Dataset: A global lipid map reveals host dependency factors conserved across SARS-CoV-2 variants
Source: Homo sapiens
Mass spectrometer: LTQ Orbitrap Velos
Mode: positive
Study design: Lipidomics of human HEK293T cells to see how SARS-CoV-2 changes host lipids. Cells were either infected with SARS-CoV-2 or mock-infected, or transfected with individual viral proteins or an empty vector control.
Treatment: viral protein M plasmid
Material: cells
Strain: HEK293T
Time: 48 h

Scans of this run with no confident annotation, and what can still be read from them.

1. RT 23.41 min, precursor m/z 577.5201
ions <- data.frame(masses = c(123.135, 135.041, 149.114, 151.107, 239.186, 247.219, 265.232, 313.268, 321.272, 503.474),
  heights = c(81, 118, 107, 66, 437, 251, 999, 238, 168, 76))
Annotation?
Composition C37H69O4+; not identified further. This scan alone may not settle the call. Much of the strong signal is not assigned to this ion.

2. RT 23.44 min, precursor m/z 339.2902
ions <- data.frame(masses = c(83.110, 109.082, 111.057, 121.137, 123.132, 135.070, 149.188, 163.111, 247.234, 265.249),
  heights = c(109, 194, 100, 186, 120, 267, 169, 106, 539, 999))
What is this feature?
Best ion formula, uncertain: C21H39O3+. This scan alone may not settle the call. Much of the strong signal is not assigned to this ion.

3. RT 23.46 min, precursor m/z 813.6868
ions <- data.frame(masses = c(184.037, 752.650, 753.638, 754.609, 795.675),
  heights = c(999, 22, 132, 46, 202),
  ion = c("C4H11NO5P+", NA, NA, NA, "C47H92N2O5P+"))
What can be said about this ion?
Tentatively the lipid SM 42:2;O2 (C47H93N2O6P, [M+H]+). This scan alone may not settle the call. Confidence 0.69.

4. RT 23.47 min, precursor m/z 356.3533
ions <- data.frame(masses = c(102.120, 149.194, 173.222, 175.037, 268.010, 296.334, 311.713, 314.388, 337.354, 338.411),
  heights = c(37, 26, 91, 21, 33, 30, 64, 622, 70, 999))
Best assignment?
Composition C22H46NO2+; not identified further. Much of the strong signal is not assigned to this ion.

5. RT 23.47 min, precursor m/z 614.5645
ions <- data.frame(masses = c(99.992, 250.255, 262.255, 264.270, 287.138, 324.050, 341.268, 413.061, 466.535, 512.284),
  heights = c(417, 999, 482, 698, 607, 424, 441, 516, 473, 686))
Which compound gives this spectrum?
Best ion formula, uncertain: C37H74NO5+. What was isolated is the M+2 isotope of that ion.

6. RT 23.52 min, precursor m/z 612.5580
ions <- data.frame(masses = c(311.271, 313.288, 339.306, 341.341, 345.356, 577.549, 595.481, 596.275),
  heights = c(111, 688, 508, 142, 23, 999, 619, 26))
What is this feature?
Best ion formula, uncertain: C37H74NO5+. Much of the strong signal is not assigned to this ion.

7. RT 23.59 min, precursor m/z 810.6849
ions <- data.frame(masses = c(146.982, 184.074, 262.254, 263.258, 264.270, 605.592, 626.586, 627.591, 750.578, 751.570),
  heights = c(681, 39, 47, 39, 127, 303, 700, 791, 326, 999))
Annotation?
Best ion formula, uncertain: C48H92NO8+.

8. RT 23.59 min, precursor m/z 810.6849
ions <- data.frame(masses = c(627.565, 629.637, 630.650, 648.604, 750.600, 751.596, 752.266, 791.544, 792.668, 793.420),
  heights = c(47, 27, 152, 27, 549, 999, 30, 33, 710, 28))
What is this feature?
Best ion formula, uncertain: C48H92NO8+.

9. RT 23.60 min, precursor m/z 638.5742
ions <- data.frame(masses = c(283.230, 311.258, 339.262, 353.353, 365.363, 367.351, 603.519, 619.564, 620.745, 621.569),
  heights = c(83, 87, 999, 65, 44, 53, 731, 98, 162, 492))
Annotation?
Composition C39H76NO5+; not identified further. This scan alone may not settle the call.

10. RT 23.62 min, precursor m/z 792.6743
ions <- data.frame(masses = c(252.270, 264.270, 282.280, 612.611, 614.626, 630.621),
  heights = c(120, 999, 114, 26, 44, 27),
  ion = c("C17H34N+", "C18H34N+", "C18H36NO+", NA, "C42H80NO+", NA))
What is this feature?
Likely the lipid HexCer 42:2;O2 (C48H91NO8, [M+H-H2O]+). Confidence 0.82.

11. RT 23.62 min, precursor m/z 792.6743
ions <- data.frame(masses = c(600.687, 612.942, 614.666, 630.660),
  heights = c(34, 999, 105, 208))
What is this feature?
Composition C48H90NO7+; not identified further. This scan alone may not settle the call. Much of the strong signal is not assigned to this ion.

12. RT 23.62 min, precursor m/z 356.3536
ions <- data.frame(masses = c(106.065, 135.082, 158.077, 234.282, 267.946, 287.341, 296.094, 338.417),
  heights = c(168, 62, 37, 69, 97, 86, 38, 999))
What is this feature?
Best ion formula, uncertain: C22H46NO2+. Much of the strong signal is not assigned to this ion.

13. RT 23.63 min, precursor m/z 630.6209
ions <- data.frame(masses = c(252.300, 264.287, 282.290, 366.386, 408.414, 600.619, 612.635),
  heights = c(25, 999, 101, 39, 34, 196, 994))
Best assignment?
Composition C42H80NO2+; not identified further. This scan alone may not settle the call. Much of the strong signal is not assigned to this ion.

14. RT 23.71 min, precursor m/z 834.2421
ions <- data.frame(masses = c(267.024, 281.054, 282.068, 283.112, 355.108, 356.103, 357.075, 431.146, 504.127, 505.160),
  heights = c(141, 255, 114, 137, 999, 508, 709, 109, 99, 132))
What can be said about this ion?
Reads as siloxane background ion. This scan alone may not settle the call. Confidence 0.93.

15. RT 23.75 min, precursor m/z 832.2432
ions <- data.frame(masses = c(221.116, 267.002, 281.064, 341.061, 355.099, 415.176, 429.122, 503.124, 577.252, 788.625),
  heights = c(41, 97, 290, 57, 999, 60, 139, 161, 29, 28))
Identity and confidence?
Reads as siloxane background ion. This scan alone may not settle the call. Confidence 0.93.

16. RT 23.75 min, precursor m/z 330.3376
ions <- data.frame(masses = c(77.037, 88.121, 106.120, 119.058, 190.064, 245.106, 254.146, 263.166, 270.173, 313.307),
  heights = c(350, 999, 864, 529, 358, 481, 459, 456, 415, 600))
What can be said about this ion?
Best ion formula, uncertain: C20H44NO2+. Much of the strong signal is not assigned to this ion.

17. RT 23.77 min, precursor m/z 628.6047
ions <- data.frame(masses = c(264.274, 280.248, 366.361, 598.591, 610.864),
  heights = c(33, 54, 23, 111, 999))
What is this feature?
Composition C42H78NO2+; not identified further. This scan alone may not settle the call. Much of the strong signal is not assigned to this ion.

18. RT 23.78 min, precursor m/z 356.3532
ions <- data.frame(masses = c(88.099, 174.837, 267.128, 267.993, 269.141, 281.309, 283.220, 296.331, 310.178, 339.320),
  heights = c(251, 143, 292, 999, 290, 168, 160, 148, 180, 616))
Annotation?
Ion C22H46NO2+, likely [M+H]+ of C22H45NO2; structure open. Much of the strong signal is not assigned to this ion.

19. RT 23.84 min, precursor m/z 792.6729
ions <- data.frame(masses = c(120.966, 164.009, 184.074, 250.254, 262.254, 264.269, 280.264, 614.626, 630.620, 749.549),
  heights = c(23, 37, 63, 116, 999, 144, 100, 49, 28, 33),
  ion = c(NA, NA, NA, "C17H32N+", "C18H32N+", "C18H34N+", "C18H34NO+", "C42H80NO+", NA, NA))
Best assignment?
Tentatively the lipid HexCer 42:2;O2 (C48H91NO8, [M+H-H2O]+). Confidence 0.61.

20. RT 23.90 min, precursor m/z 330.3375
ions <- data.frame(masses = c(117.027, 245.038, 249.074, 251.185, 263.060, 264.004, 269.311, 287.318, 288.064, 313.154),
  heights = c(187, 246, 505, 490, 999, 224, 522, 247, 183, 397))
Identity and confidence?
Best ion formula, uncertain: C20H44NO2+. Much of the strong signal is not assigned to this ion.

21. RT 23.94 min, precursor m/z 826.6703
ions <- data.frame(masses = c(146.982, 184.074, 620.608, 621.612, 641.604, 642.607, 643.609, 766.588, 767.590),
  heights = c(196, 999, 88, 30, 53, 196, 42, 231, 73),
  ion = c(NA, "C5H15NO4P+", NA, NA, "C47H77+", NA, NA, "C45H83O7P+•", NA))
Which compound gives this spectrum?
Ion C48H93NO7P+, likely [M+H]+ of C48H92NO7P; structure open. Class: Glycerophospholipids. Confidence 0.89.

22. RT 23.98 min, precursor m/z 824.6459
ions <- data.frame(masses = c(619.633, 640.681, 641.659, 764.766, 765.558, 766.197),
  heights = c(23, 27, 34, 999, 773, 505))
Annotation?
Best ion formula, uncertain: C46H90NNaO7P+. What was isolated is the M+2 isotope of that ion.

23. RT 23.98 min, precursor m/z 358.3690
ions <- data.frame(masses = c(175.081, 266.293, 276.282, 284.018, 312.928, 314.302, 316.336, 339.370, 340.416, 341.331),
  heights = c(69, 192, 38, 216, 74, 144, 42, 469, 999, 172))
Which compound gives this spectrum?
Composition C22H48NO2+; not identified further.

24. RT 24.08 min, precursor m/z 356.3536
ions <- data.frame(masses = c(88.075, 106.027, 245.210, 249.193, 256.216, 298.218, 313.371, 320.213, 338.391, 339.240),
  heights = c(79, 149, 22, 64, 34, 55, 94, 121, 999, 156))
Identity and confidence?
Best ion formula, uncertain: C22H46NO2+. Much of the strong signal is not assigned to this ion.

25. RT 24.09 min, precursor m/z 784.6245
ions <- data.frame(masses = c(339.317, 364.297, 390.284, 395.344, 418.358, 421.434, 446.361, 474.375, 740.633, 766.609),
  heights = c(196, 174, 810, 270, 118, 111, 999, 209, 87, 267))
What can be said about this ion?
Best ion formula, uncertain: C45H87NO7P+. This scan alone may not settle the call.

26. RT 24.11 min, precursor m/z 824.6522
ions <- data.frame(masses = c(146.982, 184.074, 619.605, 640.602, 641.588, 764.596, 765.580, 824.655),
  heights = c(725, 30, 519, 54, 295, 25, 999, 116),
  ion = c("C2H5NaO4P+", NA, "C41H79O3+", "C41H79NNaO2+", NA, NA, "C43H83NaO7P+", "C46H92NNaO7P+ precursor"))
Identity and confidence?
Best ion formula, uncertain: C46H92NNaO7P+. Class: Glycerophospholipids. Confidence 0.64.

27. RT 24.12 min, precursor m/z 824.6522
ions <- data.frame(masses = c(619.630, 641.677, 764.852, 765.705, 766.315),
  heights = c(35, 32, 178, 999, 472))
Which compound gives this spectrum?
Best ion formula, uncertain: C46H92NNaO7P+. Another ion of the same compound would help confirm this. Much of the strong signal is not assigned to this ion.

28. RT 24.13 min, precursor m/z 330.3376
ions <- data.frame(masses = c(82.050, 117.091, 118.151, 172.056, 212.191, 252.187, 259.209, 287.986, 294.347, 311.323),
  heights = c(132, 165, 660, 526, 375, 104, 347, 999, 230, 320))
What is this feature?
Best ion formula, uncertain: C20H44NO2+. Much of the strong signal is not assigned to this ion.

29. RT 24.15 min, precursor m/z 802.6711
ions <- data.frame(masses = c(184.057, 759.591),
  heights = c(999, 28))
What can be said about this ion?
Best ion formula, uncertain: C46H93NO7P+. This scan alone may not settle the call.

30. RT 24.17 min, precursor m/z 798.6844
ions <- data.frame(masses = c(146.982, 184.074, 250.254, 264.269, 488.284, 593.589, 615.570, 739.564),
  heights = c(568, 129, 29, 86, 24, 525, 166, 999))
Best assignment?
Best ion formula, uncertain: C47H92NO8+. This scan alone may not settle the call.
